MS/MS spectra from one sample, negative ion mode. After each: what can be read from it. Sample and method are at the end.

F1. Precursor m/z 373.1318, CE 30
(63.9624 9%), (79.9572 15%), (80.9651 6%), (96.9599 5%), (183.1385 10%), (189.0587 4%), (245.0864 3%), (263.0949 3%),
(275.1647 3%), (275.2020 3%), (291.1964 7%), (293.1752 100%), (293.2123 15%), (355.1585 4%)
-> Ranked ion formulas (unconfirmed): C17H25O7S- (score 0.73, explains 71%). Top candidate: [M-H]- of C17H26O7S. Assuming C17H25O7S-: fragment formulas: 293.1752 C17H25O4-, 183.1385 C11H19O2-, 96.9599 HO4S-, 80.9651 HO3S-. Neutral losses: SO3 to 293.1752. RT = 4.6 min

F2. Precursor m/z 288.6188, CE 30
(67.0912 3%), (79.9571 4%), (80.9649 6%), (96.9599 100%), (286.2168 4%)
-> Reads as inorganic or metal-containing ion. Confidence 0.80. RT = 4.6 min

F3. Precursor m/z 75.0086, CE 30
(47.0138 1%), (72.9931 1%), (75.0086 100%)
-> Ion C2H3O3-, likely [M-H]- of C2H4O3; structure open. A better scan would help confirm this. Confidence 0.87. RT = 4.8 min.
Peak assignments: 75.0086: C2H3O3- (precursor); 47.0138: CH3O2- loss of CO
Structure candidates for C2H4O3 [M-H]-, most likely first: Glycolic acid, O=C(O)CO, p=43%; Peracetic acid, CC(=O)OO, p=11%; oxirane-2,3-diol, OC1OC1O, p=8%; other, p=38%

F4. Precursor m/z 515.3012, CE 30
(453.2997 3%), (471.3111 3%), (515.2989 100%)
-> Best ion formula, uncertain: C30H43O7-. Confidence 0.67. RT = 4.8 min.
Peak assignments: 515.2989: C30H43O7- (precursor); 471.3111: C29H43O5- loss of CO2; 453.2997: C29H41O4- loss of CH2O3
Structure candidates for C30H44O7 [M-H]-, most likely first: C=C(C)C1CCC2(C(=O)O)CCC3(C(=O)O)C(CCC4C5(C)C(C(=O)O)C(O)C(C)(C)C5CCC43C)C12, p=9%; CC1(C(=O)O)CCC2(C(=O)O)C(O)CC3(C)C(=CCC4C5(C)CCC(O)C(C)(C=O)C5CCC43C)C2C1, p=6%; CC1(C(=O)O)CC(O)C2(C(=O)O)CCC3(C)C(=CCC4C5(C)CCC(O)C(C)(C=O)C5CCC43C)C2C1, p=4%; other, p=81%

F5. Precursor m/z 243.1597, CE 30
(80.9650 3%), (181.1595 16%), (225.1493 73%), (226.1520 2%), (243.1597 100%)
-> Likely Brassylic acid, O=C(O)CCCCCCCCCCCC(=O)O or a close isomer (C13H24O4, [M-H]-). Likely class: Fatty Acyls. Confidence 0.86. RT = 4.8 min.
Peak assignments: 243.1597: C13H23O4- (precursor); 225.1493: C13H21O3- loss of H2O; 181.1595: C12H21O- loss of CH2O3
Structure candidates for C13H24O4 [M-H]-, most likely first: Brassylic acid, O=C(O)CCCCCCCCCCCC(=O)O, p=86%; other, p=14%

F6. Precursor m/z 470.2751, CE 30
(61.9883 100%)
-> Best ion formula, uncertain: C24H40NO8-. A better scan would help confirm this. Confidence 0.72. RT = 4.9 min

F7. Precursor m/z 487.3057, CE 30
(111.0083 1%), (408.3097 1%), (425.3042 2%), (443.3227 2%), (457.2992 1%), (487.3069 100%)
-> The ion is C29H43O6-. A better scan would help confirm this. RT = 4.8 min

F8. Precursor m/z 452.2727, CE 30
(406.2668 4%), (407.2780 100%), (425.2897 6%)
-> The ion is C25H39O7-. What was isolated is the M+1 isotope of that ion. RT = 4.6 min

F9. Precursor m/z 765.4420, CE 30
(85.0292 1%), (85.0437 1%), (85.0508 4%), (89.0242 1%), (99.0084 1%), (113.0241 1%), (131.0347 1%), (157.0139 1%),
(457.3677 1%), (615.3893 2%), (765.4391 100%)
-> The ion is C41H65O13-. Confidence 0.98. RT = 4.8 min.
Peak assignments: 765.4391: C41H65O13- (precursor); 615.3893: C36H55O8- loss of C5H10O5; 457.3677: C30H49O3-; 157.0139: C6H5O5-; 131.0347: C5H7O4-; 113.0241: C5H5O3-; 99.0084: C4H3O3-; 89.0242: C3H5O3-; 85.0292: C4H5O2-

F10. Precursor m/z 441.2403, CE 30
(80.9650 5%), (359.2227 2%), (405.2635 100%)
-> Ion C24H38ClO5-, likely [M+Cl]- of C24H38O5; structure open. Confidence 0.84. RT = 4.7 min.
Peak assignments: 405.2635: C24H37O5- loss of HCl
Structure candidates for C24H38O5 [M+Cl]-, most likely first: 3-Dehydrocholic acid, CC(CCC(=O)O)C1CCC2C3C(O)CC4CC(=O)CCC4(C)C3CC(O)C12C, p=20%; other, p=80%

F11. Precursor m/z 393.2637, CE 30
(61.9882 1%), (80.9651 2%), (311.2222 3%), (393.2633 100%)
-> Best ion formula, uncertain: C23H37O5-. Confidence 0.60. RT = 4.6 min.
Peak assignments: 393.2633: C23H37O5- (precursor); 311.2222: C18H31O4- loss of C5H6O

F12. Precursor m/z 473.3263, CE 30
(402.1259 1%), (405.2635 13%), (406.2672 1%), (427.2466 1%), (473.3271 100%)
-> Best ion formula, uncertain: C29H45O5-. Confidence 0.81. RT = 4.8 min.
Peak assignments: 473.3271: C29H45O5- (precursor); 405.2635: C24H37O5- loss of C5H8

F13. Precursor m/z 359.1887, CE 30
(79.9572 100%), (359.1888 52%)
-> Best ion formula, uncertain: C18H31O5S-. Confidence 0.67. RT = 4.9 min.
Structure candidates for C18H32O5S [M-H]-, most likely first: 12-sulfooctadeca-9,12-dienoic acid, CCCCCC=C(CC=CCCCCCCCC(=O)O)S(=O)(=O)O, p=18%; 2-sulfooctadeca-9,12-dienoic acid, CCCCCC=CCC=CCCCCCCC(C(=O)O)S(=O)(=O)O, p=5%; other, p=77%

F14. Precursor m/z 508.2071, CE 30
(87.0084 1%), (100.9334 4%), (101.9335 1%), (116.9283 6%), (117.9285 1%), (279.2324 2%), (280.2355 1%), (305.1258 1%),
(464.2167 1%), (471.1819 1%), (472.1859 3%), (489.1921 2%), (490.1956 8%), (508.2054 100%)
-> Neutral losses: H2O to 490.1956, 2 H2O to 472.1859, CO2 to 464.2167. RT = 4.7 min

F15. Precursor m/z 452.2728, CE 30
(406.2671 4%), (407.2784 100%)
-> The ion is C25H39O7-. Likely class: Steroids and steroid derivatives. What was isolated is the M+1 isotope of that ion. Confidence 0.98. RT = 4.9 min

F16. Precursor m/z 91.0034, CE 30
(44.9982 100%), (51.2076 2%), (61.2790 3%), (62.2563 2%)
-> The ion is C2H3O4-. A better scan would help confirm this. Confidence 0.92. The spectrum may be mixed. RT = 4.9 min.
Peak assignments: 44.9982: CHO2- loss of CH2O2

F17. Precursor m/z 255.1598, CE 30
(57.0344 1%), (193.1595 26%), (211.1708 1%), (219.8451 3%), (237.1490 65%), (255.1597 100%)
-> Ion C14H23O4-, likely [M-H]- of C14H24O4; structure open. Likely class: Fatty Acyls. Confidence 0.99. RT = 4.9 min.
Peak assignments: 255.1597: C14H23O4- (precursor); 237.1490: C14H21O3- loss of H2O; 193.1595: C13H21O- loss of CH2O3

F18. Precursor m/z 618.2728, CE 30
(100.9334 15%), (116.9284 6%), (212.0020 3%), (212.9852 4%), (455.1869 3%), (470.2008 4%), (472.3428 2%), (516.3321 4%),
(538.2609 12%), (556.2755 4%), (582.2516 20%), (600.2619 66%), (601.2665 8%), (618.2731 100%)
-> Neutral losses: H2O to 600.2619, 2 H2O to 582.2516. RT = 4.8 min

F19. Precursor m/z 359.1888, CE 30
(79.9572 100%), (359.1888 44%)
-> Best ion formula, uncertain: C18H31O5S-. Confidence 0.67. RT = 4.8 min.
Structure candidates for C18H32O5S [M-H]-, most likely first: 12-sulfooctadeca-9,12-dienoic acid, CCCCCC=C(CC=CCCCCCCCC(=O)O)S(=O)(=O)O, p=18%; 2-sulfooctadeca-9,12-dienoic acid, CCCCCC=CCC=CCCCCCCC(C(=O)O)S(=O)(=O)O, p=5%; other, p=77%

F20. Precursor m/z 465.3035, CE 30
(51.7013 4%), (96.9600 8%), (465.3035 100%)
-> Likely cholesterol sulfate, CC(C)CCCC(C)C1CCC2C3CC=C4CC(OS(=O)(=O)O)CCC4(C)C3CCC12C or a close isomer (C27H46O4S, [M-H]-). Likely class: Steroids and steroid derivatives. A better scan would help confirm this. Confidence 0.75. RT = 4.8 min.
Peak assignments: 465.3035: C27H45O4S- (precursor); 96.9600: HO4S-
Structure candidates for C27H46O4S [M-H]-, most likely first: cholesterol sulfate, CC(C)CCCC(C)C1CCC2C3CC=C4CC(OS(=O)(=O)O)CCC4(C)C3CCC12C, p=45%; CC(CCC(C)(C)C)C1CCC2C3CC=C4CC(OS(=O)(=O)O)CCC4(C)C3CCC12C, p=10%; CC(C)CCCC(C)C1CC2C3CC=C4CC(OS(=O)(=O)O)CCC4(C)C3CCC2(C)C1, p=3%; other, p=42%

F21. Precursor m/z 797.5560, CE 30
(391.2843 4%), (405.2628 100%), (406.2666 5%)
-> Best ion formula, uncertain: C48H77O9-. Confidence 0.54. RT = 4.8 min.
Peak assignments: 405.2628: C24H37O5-; 391.2843: C24H39O4-

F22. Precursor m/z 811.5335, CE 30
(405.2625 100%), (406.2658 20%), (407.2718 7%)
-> Best ion formula, uncertain: C48H75O10-. RT = 4.7 min

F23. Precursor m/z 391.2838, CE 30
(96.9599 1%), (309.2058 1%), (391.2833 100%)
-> The ion is C24H39O4-. This ion alone may not settle the call. RT = 5.0 min

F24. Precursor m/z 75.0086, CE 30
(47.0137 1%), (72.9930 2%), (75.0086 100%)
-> The ion is C2H3O3-. A better scan would help confirm this. RT = 4.6 min

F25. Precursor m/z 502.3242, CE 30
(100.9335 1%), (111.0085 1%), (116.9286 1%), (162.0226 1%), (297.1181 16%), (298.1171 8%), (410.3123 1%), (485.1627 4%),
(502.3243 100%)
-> Best ion formula, uncertain: C30H45O6-. What was isolated is the M+1 isotope of that ion. RT = 4.6 min

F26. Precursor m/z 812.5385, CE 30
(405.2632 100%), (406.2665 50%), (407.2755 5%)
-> The ion is C48H75O10-. What was isolated is the M+1 isotope of that ion. Confidence 0.96. RT = 4.8 min

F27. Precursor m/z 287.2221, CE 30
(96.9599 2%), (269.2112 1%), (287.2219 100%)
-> The ion is C16H31O4-. RT = 4.6 min

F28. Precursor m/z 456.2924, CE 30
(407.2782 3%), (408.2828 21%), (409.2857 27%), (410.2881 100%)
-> Ranked ion formulas (unconfirmed): C28H42NO2S- (score 0.22, explains 51%). Neutral losses: CH2O2 to 410.2881. RT = 4.7 min

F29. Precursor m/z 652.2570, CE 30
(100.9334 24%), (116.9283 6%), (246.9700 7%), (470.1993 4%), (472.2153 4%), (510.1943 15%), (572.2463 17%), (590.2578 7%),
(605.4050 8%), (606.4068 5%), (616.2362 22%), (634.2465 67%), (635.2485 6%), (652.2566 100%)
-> Neutral losses: H2O to 634.2465, 2 H2O to 616.2362. RT = 4.9 min

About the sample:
Species: Mus musculus
Mass spectrometer: Thermo Orbitrap Exploris 120
Time: 8 weeks
Treatment: sodium fluoride (gavage)
Strain: C57BL/6J
Extract: 80% methanol-water
Material: ileal contents
Dose: 24 mg/kg
Title: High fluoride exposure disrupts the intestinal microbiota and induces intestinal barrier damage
